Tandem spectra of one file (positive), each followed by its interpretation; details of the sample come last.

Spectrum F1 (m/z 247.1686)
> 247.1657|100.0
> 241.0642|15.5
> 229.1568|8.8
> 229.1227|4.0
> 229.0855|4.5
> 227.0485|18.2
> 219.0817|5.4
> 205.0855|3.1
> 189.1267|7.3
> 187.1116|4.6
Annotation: Ion formula C16H23O2+; adduct and structure open. A better scan would help confirm this. Retention 7.8 min.

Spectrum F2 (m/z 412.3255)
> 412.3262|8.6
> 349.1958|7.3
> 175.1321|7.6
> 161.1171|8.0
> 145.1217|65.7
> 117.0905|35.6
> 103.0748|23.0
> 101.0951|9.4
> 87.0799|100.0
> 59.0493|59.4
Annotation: Ion C20H46NO7+, likely [M+NH4]+ of C20H42O7; structure open. (p = 0.87). Retention 7.9 min.
Ranked candidates for C20H42O7 [M+NH4]+: CCOCC(C)OCC(C)OCC(C)OCC(C)OCC(C)OCC(C)O, p=41% | CCOC(C)COC(C)COC(C)COC(C)COC(C)COC(C)CO, p=25% | none of these, p=34%
Fragment ions: 412.3262 C20H46NO7+ (precursor) | 175.1321 C9H19O3+ | 161.1171 C8H17O3+ | 145.1217 C8H17O2+ | 117.0905 C6H13O2+ | 103.0748 C5H11O2+ | 101.0951 C6H13O+ | 87.0799 C5H11O+ | 59.0493 C3H7O+

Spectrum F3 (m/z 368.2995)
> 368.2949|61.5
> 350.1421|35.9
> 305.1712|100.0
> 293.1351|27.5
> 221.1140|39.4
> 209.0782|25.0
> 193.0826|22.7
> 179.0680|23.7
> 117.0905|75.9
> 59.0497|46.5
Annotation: Best ion formula, uncertain: C18H42NO6+. This ion alone may not settle the call. Retention 7.9 min.

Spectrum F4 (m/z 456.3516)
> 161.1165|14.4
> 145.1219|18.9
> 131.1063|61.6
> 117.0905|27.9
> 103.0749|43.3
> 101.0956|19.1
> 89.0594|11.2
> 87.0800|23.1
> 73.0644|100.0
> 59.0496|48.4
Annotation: Best ion formula, uncertain: C22H50NO8+. (p = 0.51). Retention 7.9 min.
Fragment ions: 161.1165 C8H17O3+ | 145.1219 C8H17O2+ | 131.1063 C7H15O2+ | 117.0905 C6H13O2+ | 103.0749 C5H11O2+ | 101.0956 C6H13O+ | 89.0594 C4H9O2+ | 87.0800 C5H11O+ | 73.0644 C4H9O+ | 59.0496 C3H7O+

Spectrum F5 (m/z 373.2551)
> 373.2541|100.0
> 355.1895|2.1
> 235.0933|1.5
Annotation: Best ion formula, uncertain: C18H38NaO6+. This ion alone may not settle the call. Retention 8.0 min.

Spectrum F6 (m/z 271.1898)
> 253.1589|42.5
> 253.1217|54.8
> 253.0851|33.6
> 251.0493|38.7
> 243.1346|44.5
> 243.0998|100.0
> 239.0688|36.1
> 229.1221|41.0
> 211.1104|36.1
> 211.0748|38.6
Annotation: Best ion formula, uncertain: C15H27O4+. This ion alone may not settle the call. Retention 8.1 min.

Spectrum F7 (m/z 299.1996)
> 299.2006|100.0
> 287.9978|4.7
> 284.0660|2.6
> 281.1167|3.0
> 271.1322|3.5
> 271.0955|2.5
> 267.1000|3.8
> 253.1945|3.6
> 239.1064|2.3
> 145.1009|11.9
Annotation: Ion formula C20H27O2+; adduct and structure open. Retention 8.2 min.

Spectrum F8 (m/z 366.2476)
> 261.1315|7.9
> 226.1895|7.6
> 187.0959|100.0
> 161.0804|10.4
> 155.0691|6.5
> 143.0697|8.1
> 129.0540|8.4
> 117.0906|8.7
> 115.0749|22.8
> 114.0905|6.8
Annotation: Ion C17H36NO7+, likely [M+NH4]+ of C17H32O7; structure open. (p = 0.86). Retention 8.2 min.
Fragment ions: 187.0959 C9H15O4+ | 161.0804 C7H13O4+ | 155.0691 C8H11O3+ | 143.0697 C7H11O3+ | 129.0540 C6H9O3+ | 117.0906 C6H13O2+ | 115.0749 C6H11O2+

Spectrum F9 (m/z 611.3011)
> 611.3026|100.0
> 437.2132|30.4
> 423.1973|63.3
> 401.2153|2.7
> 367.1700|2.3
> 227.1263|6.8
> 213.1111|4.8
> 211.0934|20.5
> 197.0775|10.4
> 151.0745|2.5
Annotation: Best ion formula, uncertain: C29H48NaO12+. Retention 8.2 min.
Fragment ions: 611.3026 C29H48NaO12+ (precursor) | 437.2132 C21H34NaO8+ | 423.1973 C20H32NaO8+ | 401.2153 C20H33O8+ | 227.1263 C12H19O4+ | 213.1111 C11H17O4+ | 211.0934 C9H16NaO4+ | 197.0775 C8H14NaO4+

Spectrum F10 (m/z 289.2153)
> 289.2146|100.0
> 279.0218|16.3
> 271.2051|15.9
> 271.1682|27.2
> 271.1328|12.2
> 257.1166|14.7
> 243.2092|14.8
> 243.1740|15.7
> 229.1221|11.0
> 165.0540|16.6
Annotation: Best ion formula, uncertain: C19H29O2+. Retention 8.3 min.

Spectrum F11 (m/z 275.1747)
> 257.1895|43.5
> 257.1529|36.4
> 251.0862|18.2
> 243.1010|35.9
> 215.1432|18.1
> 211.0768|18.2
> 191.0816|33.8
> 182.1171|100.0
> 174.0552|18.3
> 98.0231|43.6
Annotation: Ion C16H23N2O2+, likely [M+H]+ of C16H22N2O2; structure open. A better scan would help confirm this. (p = 0.75). Retention 8.5 min.
Fragment ions: 215.1432 C15H19O+ | 191.0816 C10H11N2O2+ | 182.1171 C10H16NO2+ | 174.0552 C10H8NO2+ | 98.0231 C4H4NO2+

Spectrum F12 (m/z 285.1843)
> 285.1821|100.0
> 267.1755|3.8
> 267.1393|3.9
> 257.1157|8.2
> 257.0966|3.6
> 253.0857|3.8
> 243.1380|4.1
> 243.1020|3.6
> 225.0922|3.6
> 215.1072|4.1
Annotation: Ion formula C19H25O2+; adduct and structure open. A better scan would help confirm this. Retention 8.6 min.

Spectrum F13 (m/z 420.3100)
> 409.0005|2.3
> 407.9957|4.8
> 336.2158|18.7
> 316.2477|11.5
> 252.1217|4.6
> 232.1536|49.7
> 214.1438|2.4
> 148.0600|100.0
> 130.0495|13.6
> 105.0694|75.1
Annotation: Ion C25H42NO4+, likely [M+H]+ of C25H41NO4; structure open. Likely class: Carboxylic acids and derivatives. (p = 0.77). Retention 8.6 min.
Fragment ions: 336.2158 C19H30NO4+ | 316.2477 C17H34NO4+ | 252.1217 C13H18NO4+ | 232.1536 C11H22NO4+ | 148.0600 C5H10NO4+ | 130.0495 C5H8NO3+ | 105.0694 C8H9+

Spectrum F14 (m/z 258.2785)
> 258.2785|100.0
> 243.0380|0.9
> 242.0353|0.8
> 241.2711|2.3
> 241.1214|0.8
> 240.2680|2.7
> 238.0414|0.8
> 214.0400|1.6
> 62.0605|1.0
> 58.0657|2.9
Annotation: Best ion formula, uncertain: C16H36NO+. Retention 8.7 min.

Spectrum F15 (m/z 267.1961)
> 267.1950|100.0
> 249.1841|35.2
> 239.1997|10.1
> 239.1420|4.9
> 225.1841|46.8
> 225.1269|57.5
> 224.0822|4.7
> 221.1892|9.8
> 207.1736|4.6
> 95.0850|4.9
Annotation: By mass alone: 95.0850 C7H11+. Retention 8.8 min.

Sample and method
Source given for the study: environmental samples
Acquired on: LTQ Orbitrap Elite
Sample: method: LC-MS/MS positive mode, LTQ Orbitrap Elite; latitude and longitude as deposited: 32.58 N, 117.13 W; site: Imperial Beach; setting: coastal air; material: aerosol
Project: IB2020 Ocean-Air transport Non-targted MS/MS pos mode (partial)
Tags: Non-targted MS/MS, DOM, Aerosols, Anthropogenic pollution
